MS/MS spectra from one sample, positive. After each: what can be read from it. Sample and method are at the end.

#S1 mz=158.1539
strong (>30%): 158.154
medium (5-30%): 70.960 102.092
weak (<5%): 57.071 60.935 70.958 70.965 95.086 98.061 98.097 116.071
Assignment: Ion formula probably C9H20NO+. This spectrum alone may not be enough to confirm it. Retention 1352 s.
Assigned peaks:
- 158.154 = C9H20NO+ precursor
- 102.092 = C5H12NO+ loss of C4H8
- 98.097 = C6H12N+ loss of C3H8O
- 95.086 = C7H11+ loss of C2H9NO
- 57.071 = C4H9+

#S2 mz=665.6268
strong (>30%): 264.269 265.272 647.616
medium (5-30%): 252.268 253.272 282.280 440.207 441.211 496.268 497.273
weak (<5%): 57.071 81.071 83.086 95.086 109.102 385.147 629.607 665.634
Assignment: Ion formula C42H82NO4+; adduct and structure open. What was isolated is the M+1 isotope of that ion. Retention 1352 s.

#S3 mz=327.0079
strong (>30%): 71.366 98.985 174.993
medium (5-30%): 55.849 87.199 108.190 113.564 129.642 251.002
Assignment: Ion formula probably C9H19Cl3O4P+. Retention 1352 s.

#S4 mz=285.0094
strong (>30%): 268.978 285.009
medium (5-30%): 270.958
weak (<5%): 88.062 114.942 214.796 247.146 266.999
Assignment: Reads as inorganic or metal-containing ion. Retention 1355 s.

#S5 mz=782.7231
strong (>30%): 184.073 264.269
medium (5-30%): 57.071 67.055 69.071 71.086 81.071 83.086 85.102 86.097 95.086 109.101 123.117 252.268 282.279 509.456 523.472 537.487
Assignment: Low-mass fragments fit 123.117 C9H15+, 109.101 C8H13+, 95.086 C7H11+, 86.097 C5H12N+, 85.102 C6H13+, 83.086 C6H11+, 81.071 C6H9+, 71.086 C5H11+, 69.071 C5H9+, 67.055 C5H7+, 57.071 C4H9+. Retention 1357 s.

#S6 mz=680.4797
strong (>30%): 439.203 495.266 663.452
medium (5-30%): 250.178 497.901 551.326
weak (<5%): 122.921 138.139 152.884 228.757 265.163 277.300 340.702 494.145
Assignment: Ion formula probably C42H67NO4P+. This ion alone may not settle the call. Retention 1357 s.

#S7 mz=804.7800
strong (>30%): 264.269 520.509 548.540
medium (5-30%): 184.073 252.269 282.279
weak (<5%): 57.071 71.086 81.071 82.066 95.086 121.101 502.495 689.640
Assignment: Likely formula C52H101NO4 ([M+H]+, ion C52H102NO4+). Class: Fatty Acyls. Retention 1358 s.
Possible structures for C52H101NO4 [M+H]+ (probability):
- CCCCCCCCCCCCCC=CC(O)C(COC(=O)CCCCCCCCCCCCCCCCC)NC(=O)CCCCCCCCCCCCCCC 0.13
- CCCCCCCCCCCCCC=CC(OC(=O)CCCCCCCCCCCCCCCCC)C(CO)NC(=O)CCCCCCCCCCCCCCC (in silico) 0.04
- other 0.83
Assigned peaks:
- 548.540 = C36H70NO2+
- 520.509 = C34H66NO2+
- 282.279 = C18H36NO+
- 264.269 = C18H34N+
- 252.269 = C17H34N+

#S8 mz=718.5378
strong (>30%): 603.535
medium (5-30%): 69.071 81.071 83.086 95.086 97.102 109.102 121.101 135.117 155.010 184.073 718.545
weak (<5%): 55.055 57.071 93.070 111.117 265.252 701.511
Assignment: Ion formula C39H77NO8P+; adduct and structure open. Retention 1359 s.

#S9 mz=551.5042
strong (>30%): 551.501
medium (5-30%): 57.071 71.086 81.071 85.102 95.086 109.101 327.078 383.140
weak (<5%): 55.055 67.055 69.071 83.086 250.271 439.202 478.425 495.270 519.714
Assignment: Low-mass fragments fit 109.101 C8H13+, 95.086 C7H11+, 85.102 C6H13+, 83.086 C6H11+, 81.071 C6H9+, 71.086 C5H11+, 69.071 C5H9+, 67.055 C5H7+, 55.055 C4H7+. Retention 1359 s.

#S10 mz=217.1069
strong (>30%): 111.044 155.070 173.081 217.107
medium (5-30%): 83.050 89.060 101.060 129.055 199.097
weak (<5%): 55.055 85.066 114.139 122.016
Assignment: [M+H]+ of C10H16O5; best candidate, uncertain: Lactone G (AA-DEG), O=C1CCCCC(=O)OCCOCCO1. Retention 1360 s.
Possible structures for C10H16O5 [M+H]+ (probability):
- Lactone G (AA-DEG), O=C1CCCCC(=O)OCCOCCO1 0.62
- other 0.38
Assigned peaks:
- 217.107 = C10H17O5+ precursor
- 199.097 = C10H15O4+ loss of H2O
- 173.081 = C8H13O4+ loss of C2H4O
- 155.070 = C8H11O3+ loss of C2H6O2
- 129.055 = C6H9O3+ loss of C4H8O2
- 111.044 = C6H7O2+
- 101.060 = C5H9O2+
- 89.060 = C4H9O2+
- 83.050 = C5H7O+

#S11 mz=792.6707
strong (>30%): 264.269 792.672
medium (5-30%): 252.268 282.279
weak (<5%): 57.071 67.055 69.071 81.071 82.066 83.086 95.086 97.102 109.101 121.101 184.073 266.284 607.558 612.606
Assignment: Likely the lipid HexCer 42:2;O2 (C48H91NO8, [M+H-H2O]+). Retention 1360 s.
Assigned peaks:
- 792.672 = C48H90NO7+ precursor
- 282.279 = C18H36NO+
- 264.269 = C18H34N+

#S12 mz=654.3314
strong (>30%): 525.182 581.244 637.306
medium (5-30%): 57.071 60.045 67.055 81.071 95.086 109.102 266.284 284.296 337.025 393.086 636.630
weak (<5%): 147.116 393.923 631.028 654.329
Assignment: Ion formula probably C33H54NO8P2+. Retention 1360 s.
Assigned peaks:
- 654.329 = C33H54NO8P2+ precursor
- 637.306 = C33H51O8P2+ loss of NH3
- 581.244 = C29H43O8P2+ loss of C4H11N
- 525.182 = C25H35O8P2+
- 393.086 = C15H23O8P2+
- 337.025 = C11H15O8P2+
- 284.296 = C18H38NO+
- 266.284 = C18H36N+
- 109.102 = C8H13+
- 95.086 = C7H11+
- 81.071 = C6H9+
- 67.055 = C5H7+
- 57.071 = C4H9+

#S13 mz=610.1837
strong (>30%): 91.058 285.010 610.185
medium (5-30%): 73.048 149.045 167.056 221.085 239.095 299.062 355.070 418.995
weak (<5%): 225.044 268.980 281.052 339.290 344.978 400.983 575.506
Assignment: Reads as siloxane background ion. Retention 1363 s.

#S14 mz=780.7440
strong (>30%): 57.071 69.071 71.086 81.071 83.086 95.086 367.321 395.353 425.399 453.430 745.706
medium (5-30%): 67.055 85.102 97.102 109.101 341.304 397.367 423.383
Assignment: Ion formula C49H98NO5+; adduct and structure open. Retention 1365 s.
Assigned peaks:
- 425.399 = C27H53O3+
- 423.383 = C27H51O3+
- 395.353 = C25H47O3+
- 367.321 = C23H43O3+
- 109.101 = C8H13+
- 97.102 = C7H13+
- 95.086 = C7H11+
- 85.102 = C6H13+
- 83.086 = C6H11+
- 81.071 = C6H9+
- 71.086 = C5H11+
- 69.071 = C5H9+
- 67.055 = C5H7+
- 57.071 = C4H9+

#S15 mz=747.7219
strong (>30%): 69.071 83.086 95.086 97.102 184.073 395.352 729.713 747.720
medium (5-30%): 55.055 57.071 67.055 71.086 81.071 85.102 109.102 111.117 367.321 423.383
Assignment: Losses from the precursor: H2O to 729.713. Low-mass fragments fit 111.117 C8H15+, 109.102 C8H13+, 97.102 C7H13+, 95.086 C7H11+, 85.102 C6H13+, 83.086 C6H11+, 81.071 C6H9+, 71.086 C5H11+, 69.071 C5H9+, 67.055 C5H7+, 57.071 C4H9+. Retention 1365 s.

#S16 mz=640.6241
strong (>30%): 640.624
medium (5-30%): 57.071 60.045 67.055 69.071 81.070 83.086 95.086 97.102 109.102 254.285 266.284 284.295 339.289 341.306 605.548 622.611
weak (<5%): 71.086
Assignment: Ion formula C40H82NO4+; adduct and structure open. Retention 1365 s.
Assigned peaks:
- 640.624 = C40H82NO4+ precursor
- 341.306 = C21H41O3+
- 284.295 = C18H38NO+
- 254.285 = C17H36N+
- 109.102 = C8H13+
- 97.102 = C7H13+
- 95.086 = C7H11+
- 83.086 = C6H11+
- 81.070 = C6H9+
- 71.086 = C5H11+
- 69.071 = C5H9+
- 67.055 = C5H7+
- 60.045 = C2H6NO+
- 57.071 = C4H9+

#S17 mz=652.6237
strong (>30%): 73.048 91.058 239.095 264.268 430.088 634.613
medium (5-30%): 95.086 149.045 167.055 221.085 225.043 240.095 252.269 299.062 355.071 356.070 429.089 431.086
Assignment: Ion formula C41H82NO4+; adduct and structure open. Retention 1365 s.

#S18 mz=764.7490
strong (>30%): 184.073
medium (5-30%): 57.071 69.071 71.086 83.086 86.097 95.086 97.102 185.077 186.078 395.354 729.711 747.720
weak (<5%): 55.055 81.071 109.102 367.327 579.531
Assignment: Low-mass fragments fit 97.102 C7H13+, 95.086 C7H11+, 86.097 C5H12N+, 83.086 C6H11+, 71.086 C5H11+. Retention 1366 s.

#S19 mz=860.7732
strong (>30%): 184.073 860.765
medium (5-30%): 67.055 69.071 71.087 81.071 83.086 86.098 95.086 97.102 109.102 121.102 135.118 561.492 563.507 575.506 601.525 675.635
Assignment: Low-mass fragments fit 135.118 C10H15+, 121.102 C9H13+, 109.102 C8H13+, 97.102 C7H13+, 95.086 C7H11+, 83.086 C6H11+, 81.071 C6H9+, 69.071 C5H9+, 67.055 C5H7+. Retention 1366 s.

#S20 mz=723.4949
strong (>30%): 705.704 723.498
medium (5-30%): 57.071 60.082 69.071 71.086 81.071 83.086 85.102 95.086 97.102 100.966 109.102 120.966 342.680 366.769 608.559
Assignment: Ion formula C39H73NaO8P+; adduct and structure open. This ion alone may not settle the call. Retention 1368 s.

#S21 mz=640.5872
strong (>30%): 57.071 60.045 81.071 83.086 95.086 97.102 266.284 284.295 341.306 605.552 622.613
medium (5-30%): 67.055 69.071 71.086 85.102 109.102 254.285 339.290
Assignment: Ion formula C39H78NO5+; adduct and structure open. Retention 1372 s.
Assigned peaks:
- 605.552 = C39H73O4+ loss of H2O + NH3
- 341.306 = C21H41O3+
- 339.290 = C21H39O3+
- 284.295 = C18H38NO+
- 254.285 = C17H36N+
- 109.102 = C8H13+
- 97.102 = C7H13+
- 95.086 = C7H11+
- 85.102 = C6H13+
- 83.086 = C6H11+
- 81.071 = C6H9+
- 71.086 = C5H11+
- 69.071 = C5H9+
- 67.055 = C5H7+
- 57.071 = C4H9+

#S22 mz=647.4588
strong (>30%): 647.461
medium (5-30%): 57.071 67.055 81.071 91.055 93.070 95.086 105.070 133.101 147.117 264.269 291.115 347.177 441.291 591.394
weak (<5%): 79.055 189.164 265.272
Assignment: Likely formula C42H63O3P ([M+H]+, ion C42H64O3P+). Class: Benzene and substituted derivatives. Retention 1373 s.
Possible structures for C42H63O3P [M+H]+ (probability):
- Irgafos 168, CC(C)(C)c1ccc(OP(Oc2ccc(C(C)(C)C)cc2C(C)(C)C)Oc2ccc(C(C)(C)C)cc2C(C)(C)C)c(C(C)(C)C)c1 0.30
- tris(3,5-ditert-butylphenyl) phosphite, CC(C)(C)c1cc(OP(Oc2cc(C(C)(C)C)cc(C(C)(C)C)c2)Oc2cc(C(C)(C)C)cc(C(C)(C)C)c2)cc(C(C)(C)C)c1 0.07
- other 0.63
Assigned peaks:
- 647.461 = C42H64O3P+ precursor
- 291.115 = C16H20O3P+
- 189.164 = C14H21+
- 147.117 = C11H15+
- 133.101 = C10H13+
- 105.070 = C8H9+
- 95.086 = C7H11+
- 93.070 = C7H9+
- 91.055 = C7H7+
- 81.071 = C6H9+
- 79.055 = C6H7+
- 67.055 = C5H7+
- 57.071 = C4H9+

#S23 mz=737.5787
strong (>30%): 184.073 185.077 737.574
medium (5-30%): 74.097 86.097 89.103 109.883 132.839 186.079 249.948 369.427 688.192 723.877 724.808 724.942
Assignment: Low-mass fragments fit 86.097 C5H12N+, 74.097 C4H12N+. Retention 1374 s.

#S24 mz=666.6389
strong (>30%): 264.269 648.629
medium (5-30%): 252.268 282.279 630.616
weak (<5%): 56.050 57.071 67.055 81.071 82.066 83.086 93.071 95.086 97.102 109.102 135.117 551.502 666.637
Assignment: Tentatively the lipid Cer 42:1;O3 (C42H83NO4, [M+H]+). Retention 1374 s.
Assigned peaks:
- 666.637 = C42H84NO4+ precursor
- 648.629 = C42H82NO3+ loss of H2O
- 264.269 = C18H34N+
- 95.086 = C7H11+

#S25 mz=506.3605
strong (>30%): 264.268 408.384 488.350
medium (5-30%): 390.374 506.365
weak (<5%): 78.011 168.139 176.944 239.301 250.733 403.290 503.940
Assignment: Ion formula C26H53NO6P+; adduct and structure open. Retention 1376 s.

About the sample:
Species: Mus musculus
MS platform: Q Exactive
Preparation in this study: Mouse whole brain chloroform lipid extract diluted 3x; reverse phase LC, Q Exactive, positive electrospray, MS/MS with inclusion list at several collision energies.
Material: whole brain
Genotype: wild type
Method: reverse phase LC, Q Exactive, positive mode
Extract: chloroform lipid extract, 3x diluted
Project: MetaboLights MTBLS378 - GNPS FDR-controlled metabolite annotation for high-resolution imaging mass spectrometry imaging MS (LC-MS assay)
